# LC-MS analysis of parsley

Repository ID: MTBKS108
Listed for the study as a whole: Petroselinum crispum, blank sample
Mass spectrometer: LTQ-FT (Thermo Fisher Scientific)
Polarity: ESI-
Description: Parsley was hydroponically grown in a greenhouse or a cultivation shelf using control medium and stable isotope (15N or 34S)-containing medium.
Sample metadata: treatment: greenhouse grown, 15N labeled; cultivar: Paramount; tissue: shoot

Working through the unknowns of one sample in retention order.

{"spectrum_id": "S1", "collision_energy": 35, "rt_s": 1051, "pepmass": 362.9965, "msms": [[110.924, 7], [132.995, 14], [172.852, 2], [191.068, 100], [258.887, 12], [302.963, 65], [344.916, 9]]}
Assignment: Reads as inorganic or metal-containing ion. This scan alone may not settle the call. (p = 0.78)

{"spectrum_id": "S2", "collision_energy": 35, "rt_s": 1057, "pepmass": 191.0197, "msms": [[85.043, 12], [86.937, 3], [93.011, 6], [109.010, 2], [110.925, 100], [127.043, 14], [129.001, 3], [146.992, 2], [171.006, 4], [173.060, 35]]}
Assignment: Best ion formula, uncertain: C6H7O7-. This scan alone may not settle the call. Much of the strong signal is not assigned to this ion. The spectrum may be mixed.

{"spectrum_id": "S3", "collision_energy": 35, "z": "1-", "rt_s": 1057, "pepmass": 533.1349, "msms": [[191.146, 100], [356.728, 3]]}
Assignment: Tentative formulas, best first: C23H25N4O9S- (60% of fragment height). The spectrum may be mixed.
